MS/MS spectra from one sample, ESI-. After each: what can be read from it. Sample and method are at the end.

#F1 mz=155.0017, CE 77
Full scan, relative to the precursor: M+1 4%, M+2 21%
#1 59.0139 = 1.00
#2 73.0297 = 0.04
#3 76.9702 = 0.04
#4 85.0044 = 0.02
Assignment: Tentative formulas, best first: C3H7O5S-, score 0.90. Top candidate: [M-H]- of C3H8O5S. Under C3H7O5S-: main product ions: 76.9702 CHO2S-, 59.0139 C2H3O2-. Observed at 34 s.

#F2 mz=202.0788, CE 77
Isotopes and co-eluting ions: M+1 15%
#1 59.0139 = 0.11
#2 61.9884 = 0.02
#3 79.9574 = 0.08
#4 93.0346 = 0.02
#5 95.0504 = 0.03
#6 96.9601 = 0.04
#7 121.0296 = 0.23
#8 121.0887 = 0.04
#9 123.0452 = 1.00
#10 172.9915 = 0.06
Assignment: No confident match or formula. Observed at 38 s.

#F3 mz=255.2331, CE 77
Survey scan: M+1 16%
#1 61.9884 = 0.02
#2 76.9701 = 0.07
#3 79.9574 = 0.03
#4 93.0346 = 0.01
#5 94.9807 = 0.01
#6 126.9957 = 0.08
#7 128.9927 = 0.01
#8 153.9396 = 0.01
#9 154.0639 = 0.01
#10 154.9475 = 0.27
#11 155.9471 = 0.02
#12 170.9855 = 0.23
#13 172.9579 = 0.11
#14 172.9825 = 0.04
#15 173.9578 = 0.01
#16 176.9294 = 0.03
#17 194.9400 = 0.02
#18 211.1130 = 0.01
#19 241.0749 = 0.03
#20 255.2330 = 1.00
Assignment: Ion C16H31O2-, likely [M-H]- of C16H32O2; structure open. Observed at 38 s.

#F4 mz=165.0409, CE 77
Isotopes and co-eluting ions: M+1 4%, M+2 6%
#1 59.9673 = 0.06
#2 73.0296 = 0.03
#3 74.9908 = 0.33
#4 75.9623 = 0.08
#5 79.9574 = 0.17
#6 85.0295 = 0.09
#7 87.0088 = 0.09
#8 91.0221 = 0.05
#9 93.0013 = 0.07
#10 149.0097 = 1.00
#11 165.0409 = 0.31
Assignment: Fragments with one fitting formula: 87.0088 C3H3O3-, 85.0295 C4H5O2-. Tentative formulas, best first: C6H13OS2-, score 0.17. Observed at 42 s.

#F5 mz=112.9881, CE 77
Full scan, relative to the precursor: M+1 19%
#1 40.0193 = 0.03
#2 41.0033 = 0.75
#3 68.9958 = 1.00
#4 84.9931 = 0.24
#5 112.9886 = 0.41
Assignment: Losses from the precursor: CO to 84.9931. Fragments with one fitting formula: 41.0033 C2HO-. Observed at 42 s.

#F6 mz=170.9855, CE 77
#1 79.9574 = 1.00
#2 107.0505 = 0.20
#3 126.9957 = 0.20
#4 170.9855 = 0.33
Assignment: Tentative composition C7H4ClO3-. The spectrum may be mixed. Observed at 43 s.

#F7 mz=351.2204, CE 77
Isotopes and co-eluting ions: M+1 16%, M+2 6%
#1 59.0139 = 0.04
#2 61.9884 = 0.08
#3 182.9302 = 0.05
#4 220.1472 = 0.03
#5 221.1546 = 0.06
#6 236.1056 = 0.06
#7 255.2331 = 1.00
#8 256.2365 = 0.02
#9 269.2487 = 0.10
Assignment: Tentative formulas, best first: C17H35O5S-, score 0.46. Observed at 45 s.

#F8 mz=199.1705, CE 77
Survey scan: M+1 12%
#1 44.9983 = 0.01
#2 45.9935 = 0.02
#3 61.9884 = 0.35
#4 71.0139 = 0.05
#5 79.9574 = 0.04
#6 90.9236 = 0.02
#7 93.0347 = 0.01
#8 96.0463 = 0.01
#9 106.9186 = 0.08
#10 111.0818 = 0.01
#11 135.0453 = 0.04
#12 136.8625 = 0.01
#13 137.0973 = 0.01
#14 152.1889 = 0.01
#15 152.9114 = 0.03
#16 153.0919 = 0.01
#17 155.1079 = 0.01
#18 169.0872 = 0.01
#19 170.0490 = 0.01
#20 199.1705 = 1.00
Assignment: Tentative composition C12H23O2-. Observed at 45 s.

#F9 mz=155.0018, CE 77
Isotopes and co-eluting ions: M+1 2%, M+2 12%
#1 45.9935 = 0.03
#2 59.0139 = 1.00 "C2H3O2- (loss of CH4O3S)"
#3 73.0296 = 0.03
#4 76.9702 = 0.05 "CHO2S- (loss of C2H6O3)"
#5 80.9653 = 0.12 "HO3S- (loss of C3H6O2)"
#6 81.9647 = 0.04
#7 82.9613 = 0.03
#8 94.9807 = 0.02
#9 98.0010 = 0.02
Assignment: Tentative composition C3H7O5S-. This spectrum alone may not be enough to confirm it. Observed at 46 s.

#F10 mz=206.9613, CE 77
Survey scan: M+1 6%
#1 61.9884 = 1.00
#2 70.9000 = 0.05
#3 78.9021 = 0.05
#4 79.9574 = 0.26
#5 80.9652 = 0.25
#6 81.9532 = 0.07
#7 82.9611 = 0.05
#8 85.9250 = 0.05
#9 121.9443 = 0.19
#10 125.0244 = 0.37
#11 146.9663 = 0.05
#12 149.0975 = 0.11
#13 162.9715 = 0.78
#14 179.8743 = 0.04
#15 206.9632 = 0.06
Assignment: Reads as inorganic or metal-containing ion. A better scan would help confirm this. Observed at 47 s.

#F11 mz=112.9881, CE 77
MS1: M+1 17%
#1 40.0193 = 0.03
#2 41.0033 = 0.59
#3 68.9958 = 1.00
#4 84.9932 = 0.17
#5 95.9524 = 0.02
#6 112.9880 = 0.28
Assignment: Losses from the precursor: CO to 84.9932. Fragments with one fitting formula: 41.0033 C2HO-. Observed at 47 s.

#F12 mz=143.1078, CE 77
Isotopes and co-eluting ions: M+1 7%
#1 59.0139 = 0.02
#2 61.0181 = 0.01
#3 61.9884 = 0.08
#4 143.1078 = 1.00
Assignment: Ion formula C8H15O2-; adduct and structure open. Observed at 48 s.

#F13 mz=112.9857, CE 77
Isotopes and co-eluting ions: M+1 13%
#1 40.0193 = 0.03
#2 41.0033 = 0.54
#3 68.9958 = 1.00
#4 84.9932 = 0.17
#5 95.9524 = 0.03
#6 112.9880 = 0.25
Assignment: Losses from the precursor: CO2 to 68.9958. Fragments with one fitting formula: 41.0033 C2HO-. Observed at 48 s.

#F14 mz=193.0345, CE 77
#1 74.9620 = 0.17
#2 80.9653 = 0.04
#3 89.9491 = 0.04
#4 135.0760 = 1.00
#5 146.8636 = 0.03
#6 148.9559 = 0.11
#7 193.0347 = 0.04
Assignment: Reads as inorganic or metal-containing ion. A better scan would help confirm this. Observed at 49 s.

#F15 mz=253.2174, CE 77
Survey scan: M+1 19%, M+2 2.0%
#1 57.9757 = 0.01
#2 157.1235 = 0.02 "C9H17O2- (loss of C7H12)"
#3 161.0609 = 0.01
#4 253.2174 = 1.00 "precursor"
Assignment: Ion C16H29O2-, likely [M-H]- of C16H30O2; structure open. Observed at 49 s.

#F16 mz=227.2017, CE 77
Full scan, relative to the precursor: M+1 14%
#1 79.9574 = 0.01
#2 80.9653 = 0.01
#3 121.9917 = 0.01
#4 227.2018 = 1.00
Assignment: Ion formula C14H27O2-; adduct and structure open. A better scan would help confirm this. Observed at 49 s.

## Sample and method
Sample origin: Mus musculus
Mass spectrometer: Thermo orbitrap exploris 240
Preparation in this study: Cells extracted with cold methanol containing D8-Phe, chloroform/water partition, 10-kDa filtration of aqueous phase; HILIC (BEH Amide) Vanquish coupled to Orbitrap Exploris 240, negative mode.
Time: 6 h
Material: differentiated brown adipocytes
Treatment: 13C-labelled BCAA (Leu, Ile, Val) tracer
Genotype: MBC knockout
Run details: Cell
Project: 13C BCAA tracing in differentiated brown adipocyte
